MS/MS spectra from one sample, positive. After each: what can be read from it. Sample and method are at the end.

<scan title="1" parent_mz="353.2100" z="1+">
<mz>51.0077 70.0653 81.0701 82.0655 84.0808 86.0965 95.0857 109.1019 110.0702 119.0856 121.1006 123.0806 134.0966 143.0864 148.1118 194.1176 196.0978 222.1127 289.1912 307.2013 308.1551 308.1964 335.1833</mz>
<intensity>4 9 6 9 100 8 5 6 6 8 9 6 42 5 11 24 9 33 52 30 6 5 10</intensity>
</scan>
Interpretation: Low-mass fragments fit 148.1118 C10H14N+, 134.0966 C9H12N+, 123.0806 C8H11O+, 121.1006 C9H13+, 119.0856 C9H11+, 95.0857 C7H11+, 86.0965 C5H12N+, 84.0808 C5H10N+, 82.0655 C5H8N+, 81.0701 C6H9+, 70.0653 C4H8N+. Retention time: 3.2 min.

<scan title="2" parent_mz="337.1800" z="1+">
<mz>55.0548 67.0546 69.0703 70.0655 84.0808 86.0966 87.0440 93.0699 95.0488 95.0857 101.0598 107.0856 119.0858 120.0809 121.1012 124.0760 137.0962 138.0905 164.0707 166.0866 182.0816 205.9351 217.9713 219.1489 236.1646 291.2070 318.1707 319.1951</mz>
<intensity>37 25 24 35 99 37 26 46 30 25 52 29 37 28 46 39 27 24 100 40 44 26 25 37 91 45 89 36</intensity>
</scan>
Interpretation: Low-mass fragments fit 137.0962 C9H13O+, 124.0760 C7H10NO+, 121.1012 C9H13+, 120.0809 C8H10N+, 119.0858 C9H11+, 107.0856 C8H11+, 101.0598 C5H9O2+, 95.0857 C7H11+, 93.0699 C7H9+, 87.0440 C4H7O2+, 86.0966 C5H12N+, 84.0808 C5H10N+, 70.0655 C4H8N+, 69.0703 C5H9+, 67.0546 C5H7+, 55.0548 C4H7+. Retention time: 3.2 min.

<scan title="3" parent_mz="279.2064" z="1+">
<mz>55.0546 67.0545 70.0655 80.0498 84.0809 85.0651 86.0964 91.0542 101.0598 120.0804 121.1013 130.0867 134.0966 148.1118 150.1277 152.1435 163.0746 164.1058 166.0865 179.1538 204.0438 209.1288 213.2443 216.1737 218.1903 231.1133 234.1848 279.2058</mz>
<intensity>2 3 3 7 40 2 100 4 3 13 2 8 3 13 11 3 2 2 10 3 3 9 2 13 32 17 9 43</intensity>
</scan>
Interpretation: Tentative composition C16H27N2O2+. This scan alone may not settle the call. Confidence 0.75. Retention time: 3.2 min.
Peak formulas, by exact mass: m/z 80.0498 C5H6N+ loss of C11H21NO2; m/z 84.0809 C5H10N+ loss of C11H17NO2; m/z 86.0964 C5H12N+ loss of C11H15NO2; m/z 120.0804 C8H10N+ loss of C8H17NO2; m/z 130.0867 C6H12NO2+ loss of C10H15N; m/z 148.1118 C10H14N+ loss of C6H13NO2; m/z 150.1277 C10H16N+ loss of C6H11NO2; m/z 166.0865 C9H12NO2+ loss of C7H15N; m/z 209.1288 C11H17N2O2+ loss of C5H10; m/z 216.1737 C15H22N+ loss of CH5NO2; m/z 218.1903 C15H24N+ loss of CH3NO2; m/z 234.1848 C15H24NO+ loss of CH3NO; m/z 279.2058 precursor

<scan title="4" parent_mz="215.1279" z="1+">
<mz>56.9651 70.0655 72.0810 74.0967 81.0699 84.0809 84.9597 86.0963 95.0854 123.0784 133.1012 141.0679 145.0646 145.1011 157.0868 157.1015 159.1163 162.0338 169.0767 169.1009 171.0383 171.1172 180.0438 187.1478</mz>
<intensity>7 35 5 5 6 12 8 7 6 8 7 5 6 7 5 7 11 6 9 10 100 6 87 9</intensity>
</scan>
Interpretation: Low-mass fragments fit 95.0854 C7H11+, 86.0963 C5H12N+, 84.0809 C5H10N+, 81.0699 C6H9+, 72.0810 C4H10N+, 70.0655 C4H8N+. Retention time: 3.2 min.

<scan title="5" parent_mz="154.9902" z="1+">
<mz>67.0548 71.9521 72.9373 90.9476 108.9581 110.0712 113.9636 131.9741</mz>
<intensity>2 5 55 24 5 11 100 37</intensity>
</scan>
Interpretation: Reads as inorganic or metal-containing ion. Confidence 0.80. Retention time: 3.2 min.

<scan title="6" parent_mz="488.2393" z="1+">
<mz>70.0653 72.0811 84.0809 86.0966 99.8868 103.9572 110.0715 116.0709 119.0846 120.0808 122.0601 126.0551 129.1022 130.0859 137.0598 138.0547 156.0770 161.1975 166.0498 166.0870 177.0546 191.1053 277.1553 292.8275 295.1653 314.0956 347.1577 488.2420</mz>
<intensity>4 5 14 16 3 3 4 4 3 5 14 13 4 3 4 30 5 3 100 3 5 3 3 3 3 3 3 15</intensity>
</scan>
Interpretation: Low-mass fragments fit 138.0547 C7H8NO2+, 126.0551 C6H8NO2+, 122.0601 C7H8NO+, 86.0966 C5H12N+, 84.0809 C5H10N+. Retention time: 3.2 min.

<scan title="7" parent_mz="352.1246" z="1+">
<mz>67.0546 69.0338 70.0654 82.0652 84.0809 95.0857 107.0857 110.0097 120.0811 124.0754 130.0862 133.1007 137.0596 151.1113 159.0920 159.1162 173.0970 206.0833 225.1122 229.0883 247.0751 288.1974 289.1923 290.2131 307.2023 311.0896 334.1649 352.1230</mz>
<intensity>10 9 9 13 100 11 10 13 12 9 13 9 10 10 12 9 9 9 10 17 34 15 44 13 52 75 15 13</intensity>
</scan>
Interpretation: Low-mass fragments fit 159.1162 C12H15+, 159.0920 C10H11N2+, 133.1007 C10H13+, 130.0862 C6H12NO2+, 120.0811 C8H10N+, 107.0857 C8H11+, 95.0857 C7H11+, 84.0809 C5H10N+, 82.0652 C5H8N+, 70.0654 C4H8N+, 69.0338 C4H5O+, 67.0546 C5H7+. Retention time: 3.2 min.

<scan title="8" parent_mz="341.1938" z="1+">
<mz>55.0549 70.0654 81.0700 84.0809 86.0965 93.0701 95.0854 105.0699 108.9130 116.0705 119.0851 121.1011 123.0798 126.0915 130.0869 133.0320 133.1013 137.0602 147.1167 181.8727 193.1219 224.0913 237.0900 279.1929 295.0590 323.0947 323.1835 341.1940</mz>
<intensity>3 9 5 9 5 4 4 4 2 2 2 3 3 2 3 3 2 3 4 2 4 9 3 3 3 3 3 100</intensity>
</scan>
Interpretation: Neutral losses: H2O to 323.1835. Low-mass fragments fit 147.1167 C11H15+, 137.0602 C8H9O2+, 133.1013 C10H13+, 130.0869 C6H12NO2+, 126.0915 C7H12NO+, 121.1011 C9H13+, 119.0851 C9H11+, 116.0705 C5H10NO2+, 105.0699 C8H9+, 95.0854 C7H11+, 93.0701 C7H9+, 86.0965 C5H12N+, 84.0809 C5H10N+, 81.0700 C6H9+, 70.0654 C4H8N+, 55.0549 C4H7+. Retention time: 3.2 min.

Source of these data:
Organism: Mus musculus
Acquired on: Q Exactive
Latitude and longitude as deposited: 42.06 N, 87.67 W
Sleep: ad libitum
Material: stool
Strain: C57BL/6N
Method: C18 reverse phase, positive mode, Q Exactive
Extract: methanol-water (1:1)
Treatment: BBS (control)
Time: pre sleep deprivation
Dataset: ONR Primary - Stool
